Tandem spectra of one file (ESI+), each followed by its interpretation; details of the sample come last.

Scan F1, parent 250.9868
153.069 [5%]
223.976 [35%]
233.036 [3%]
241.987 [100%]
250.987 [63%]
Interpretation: Likely inorganic or metal-containing ion. tR 88.1 min.

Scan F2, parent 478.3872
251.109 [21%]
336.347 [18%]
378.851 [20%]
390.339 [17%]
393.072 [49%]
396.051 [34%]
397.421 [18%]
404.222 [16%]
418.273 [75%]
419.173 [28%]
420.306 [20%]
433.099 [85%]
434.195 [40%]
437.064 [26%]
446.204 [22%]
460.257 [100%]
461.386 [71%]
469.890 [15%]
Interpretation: Best ion formula, uncertain: C29H52NO4+. tR 88.1 min.

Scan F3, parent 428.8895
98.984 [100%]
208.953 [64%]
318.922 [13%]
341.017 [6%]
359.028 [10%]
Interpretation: Composition C9H16Cl6O4P+; not identified further. tR 88.6 min.

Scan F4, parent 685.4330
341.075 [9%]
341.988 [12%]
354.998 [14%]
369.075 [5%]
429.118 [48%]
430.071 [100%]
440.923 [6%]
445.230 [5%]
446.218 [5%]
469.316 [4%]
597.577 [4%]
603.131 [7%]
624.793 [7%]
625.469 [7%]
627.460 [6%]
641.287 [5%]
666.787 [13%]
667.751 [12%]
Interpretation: Composition C42H63NaO4P+; not identified further. Another ion of the same compound would help confirm this. tR 87.8 min.

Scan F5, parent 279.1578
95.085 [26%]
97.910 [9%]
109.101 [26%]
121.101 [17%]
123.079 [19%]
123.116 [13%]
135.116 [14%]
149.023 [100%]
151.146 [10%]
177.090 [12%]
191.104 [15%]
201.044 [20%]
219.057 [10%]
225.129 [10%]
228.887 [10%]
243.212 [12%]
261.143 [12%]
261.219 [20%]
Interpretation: Ion C16H23O4+, likely [M+H]+ of C16H22O4; structure open. Likely class: Benzene and substituted derivatives. This scan alone may not settle the call. tR 87.8 min.
Chance of each structure for C16H22O4 [M+H]+: Dibutyl phthalate, CCCCOC(=O)c1ccccc1C(=O)OCCCC: 0.08; Octyl hydrogen phthalate, CCCCCCCCOC(=O)c1ccccc1C(=O)O: 0.03; not listed: 0.89
Peak assignments: 95.085 C7H11+; 109.101 C8H13+; 121.101 C9H13+; 123.079 C8H11O+; 123.116 C9H15+; 135.116 C10H15+; 149.023 C8H5O3+; 177.090 C11H13O2+

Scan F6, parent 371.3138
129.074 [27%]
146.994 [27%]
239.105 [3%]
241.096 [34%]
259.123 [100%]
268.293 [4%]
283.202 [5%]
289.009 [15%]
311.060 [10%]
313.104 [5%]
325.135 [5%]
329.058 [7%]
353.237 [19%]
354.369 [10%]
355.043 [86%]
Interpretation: Composition C22H43O4+; not identified further. This scan alone may not settle the call. Some main peaks are unassigned, so the spectrum may be mixed. tR 88.6 min.

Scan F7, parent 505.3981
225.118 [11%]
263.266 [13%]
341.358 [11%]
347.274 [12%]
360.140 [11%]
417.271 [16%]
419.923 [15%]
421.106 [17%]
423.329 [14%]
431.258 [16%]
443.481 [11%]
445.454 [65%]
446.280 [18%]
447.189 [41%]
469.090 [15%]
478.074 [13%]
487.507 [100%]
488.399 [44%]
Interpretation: Best ion formula, uncertain: C30H53N2O4+. This scan alone may not settle the call. Some main peaks are unassigned, so the spectrum may be mixed. tR 88.5 min.

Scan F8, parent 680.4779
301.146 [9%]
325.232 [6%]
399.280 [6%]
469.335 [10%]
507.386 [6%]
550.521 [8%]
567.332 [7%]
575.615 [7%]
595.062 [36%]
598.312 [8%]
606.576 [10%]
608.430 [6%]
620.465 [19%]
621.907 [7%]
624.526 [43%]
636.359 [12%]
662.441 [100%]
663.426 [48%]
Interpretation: Best ion formula, uncertain: C42H67NO4P+. Another ion of the same compound would help confirm this. tR 87.7 min.

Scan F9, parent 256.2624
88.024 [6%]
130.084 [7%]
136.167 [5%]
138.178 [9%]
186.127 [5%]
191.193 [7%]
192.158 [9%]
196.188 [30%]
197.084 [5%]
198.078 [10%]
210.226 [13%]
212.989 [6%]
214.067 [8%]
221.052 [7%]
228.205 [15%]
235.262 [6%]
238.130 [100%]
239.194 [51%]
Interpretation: Best ion formula, uncertain: C16H34NO+. Some main peaks are unassigned, so the spectrum may be mixed. tR 87.6 min.

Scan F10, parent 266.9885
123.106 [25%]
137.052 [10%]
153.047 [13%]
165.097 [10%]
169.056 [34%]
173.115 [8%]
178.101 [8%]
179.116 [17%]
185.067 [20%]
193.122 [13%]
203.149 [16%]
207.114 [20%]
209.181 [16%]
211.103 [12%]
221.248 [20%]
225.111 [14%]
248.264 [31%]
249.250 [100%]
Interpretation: Likely inorganic or metal-containing ion. This scan alone may not settle the call. tR 88.5 min.

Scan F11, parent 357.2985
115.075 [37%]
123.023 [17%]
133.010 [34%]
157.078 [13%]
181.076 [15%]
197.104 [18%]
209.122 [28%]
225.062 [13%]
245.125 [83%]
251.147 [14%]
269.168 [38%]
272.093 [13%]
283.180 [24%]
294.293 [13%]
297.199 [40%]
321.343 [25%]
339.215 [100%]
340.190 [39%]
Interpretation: Best ion formula, uncertain: C21H41O4+. Some main peaks are unassigned, so the spectrum may be mixed. tR 88.1 min.

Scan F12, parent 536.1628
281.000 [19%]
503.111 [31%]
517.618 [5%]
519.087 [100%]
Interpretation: Likely siloxane background ion. This scan alone may not settle the call. tR 88.6 min.

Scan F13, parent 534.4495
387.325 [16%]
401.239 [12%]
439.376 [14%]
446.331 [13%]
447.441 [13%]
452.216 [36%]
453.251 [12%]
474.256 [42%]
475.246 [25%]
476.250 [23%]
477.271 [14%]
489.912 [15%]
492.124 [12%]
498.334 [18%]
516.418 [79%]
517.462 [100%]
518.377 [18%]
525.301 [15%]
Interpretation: Best ion formula, uncertain: C33H60NO4+. Some main peaks are unassigned, so the spectrum may be mixed. tR 87.9 min.

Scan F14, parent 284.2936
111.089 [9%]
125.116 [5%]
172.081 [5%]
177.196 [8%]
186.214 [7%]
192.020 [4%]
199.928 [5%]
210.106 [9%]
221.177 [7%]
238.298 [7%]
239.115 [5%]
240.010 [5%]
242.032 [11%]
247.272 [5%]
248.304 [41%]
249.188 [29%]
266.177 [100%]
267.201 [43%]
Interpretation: Best ion formula, uncertain: C18H38NO+. tR 87.6 min.

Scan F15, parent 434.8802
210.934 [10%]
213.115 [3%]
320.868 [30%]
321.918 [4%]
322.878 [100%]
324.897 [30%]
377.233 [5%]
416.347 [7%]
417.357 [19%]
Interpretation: Likely inorganic or metal-containing ion. tR 88.6 min.

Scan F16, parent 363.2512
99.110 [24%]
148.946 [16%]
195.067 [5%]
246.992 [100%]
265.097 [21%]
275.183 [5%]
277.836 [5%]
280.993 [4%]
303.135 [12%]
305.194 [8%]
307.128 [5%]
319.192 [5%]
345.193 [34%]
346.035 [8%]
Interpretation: Composition C22H35O4+; not identified further. This scan alone may not settle the call. Some main peaks are unassigned, so the spectrum may be mixed. tR 88.0 min.

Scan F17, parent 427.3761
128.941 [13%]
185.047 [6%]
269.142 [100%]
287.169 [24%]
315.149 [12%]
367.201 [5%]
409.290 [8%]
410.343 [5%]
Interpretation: Composition C26H51O4+; not identified further. This scan alone may not settle the call. Some main peaks are unassigned, so the spectrum may be mixed. tR 88.4 min.

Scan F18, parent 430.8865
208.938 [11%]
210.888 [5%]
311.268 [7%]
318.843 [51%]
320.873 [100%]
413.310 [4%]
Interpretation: Likely inorganic or metal-containing ion. tR 88.2 min.

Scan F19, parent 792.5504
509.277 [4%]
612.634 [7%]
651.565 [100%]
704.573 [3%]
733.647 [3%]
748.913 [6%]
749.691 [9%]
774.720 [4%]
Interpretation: Composition C45H79NO8P+; not identified further. This scan alone may not settle the call. tR 87.8 min.

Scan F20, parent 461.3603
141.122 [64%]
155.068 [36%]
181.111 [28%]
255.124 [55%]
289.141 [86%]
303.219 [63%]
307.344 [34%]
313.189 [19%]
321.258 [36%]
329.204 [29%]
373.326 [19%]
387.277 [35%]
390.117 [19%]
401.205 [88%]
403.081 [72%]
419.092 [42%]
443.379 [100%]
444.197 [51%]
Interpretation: Best ion formula, uncertain: C29H49O4+. This scan alone may not settle the call. Some main peaks are unassigned, so the spectrum may be mixed. tR 88.4 min.

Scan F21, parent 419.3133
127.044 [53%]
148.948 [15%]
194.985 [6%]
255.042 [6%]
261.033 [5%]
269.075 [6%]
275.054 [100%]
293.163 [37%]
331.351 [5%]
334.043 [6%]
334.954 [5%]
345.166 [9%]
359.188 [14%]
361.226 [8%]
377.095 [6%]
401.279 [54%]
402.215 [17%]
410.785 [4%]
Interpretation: Best ion formula, uncertain: C26H43O4+. This scan alone may not settle the call. Some main peaks are unassigned, so the spectrum may be mixed. tR 88.0 min.

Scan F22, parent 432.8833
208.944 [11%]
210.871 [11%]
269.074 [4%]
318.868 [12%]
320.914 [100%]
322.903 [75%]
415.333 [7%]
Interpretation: Likely inorganic or metal-containing ion. This scan alone may not settle the call. tR 88.4 min.

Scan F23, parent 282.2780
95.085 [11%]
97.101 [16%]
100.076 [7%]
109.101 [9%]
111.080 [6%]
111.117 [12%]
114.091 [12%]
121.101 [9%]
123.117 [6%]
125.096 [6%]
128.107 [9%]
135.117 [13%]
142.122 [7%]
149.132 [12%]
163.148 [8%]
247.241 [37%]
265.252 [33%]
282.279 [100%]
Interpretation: A weak lead: FA 18:1 amide, C18H35NO, [M+H]+. tR 88.0 min.
Peak assignments: 95.085 C7H11+; 97.101 C7H13+; 100.076 C5H10NO+; 109.101 C8H13+; 111.080 C7H11O+; 111.117 C8H15+; 114.091 C6H12NO+; 121.101 C9H13+; 123.117 C9H15+; 125.096 C8H13O+; 128.107 C7H14NO+; 135.117 C10H15+; 142.122 C8H16NO+; 149.132 C11H17+; 247.241 C18H31+ (H2O + NH3 lost); 265.252 C18H33O+ (NH3 lost); 282.279 precursor

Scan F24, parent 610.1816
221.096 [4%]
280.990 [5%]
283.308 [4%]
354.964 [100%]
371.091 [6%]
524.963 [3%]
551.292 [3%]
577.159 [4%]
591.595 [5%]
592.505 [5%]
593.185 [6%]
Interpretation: Likely siloxane background ion. This scan alone may not settle the call. tR 87.8 min.

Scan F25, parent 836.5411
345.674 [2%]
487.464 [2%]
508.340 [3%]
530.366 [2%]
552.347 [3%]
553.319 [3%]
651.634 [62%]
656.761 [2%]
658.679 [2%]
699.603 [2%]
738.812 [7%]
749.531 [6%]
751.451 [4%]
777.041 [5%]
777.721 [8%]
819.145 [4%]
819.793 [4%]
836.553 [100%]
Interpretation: Best ion formula, uncertain: C46H79NO10P+. This scan alone may not settle the call. tR 88.0 min.

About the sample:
Organism: Mus musculus
Mass spectrometer: LTQ Orbitrap Velos
Strain: C57BL/6J
Extract: MPLEx chloroform/methanol, lipid phase
Material: brain cortex
Time: 4 days
Method: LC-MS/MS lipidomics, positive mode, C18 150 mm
Treatment: wild-type West Nile virus
Dataset: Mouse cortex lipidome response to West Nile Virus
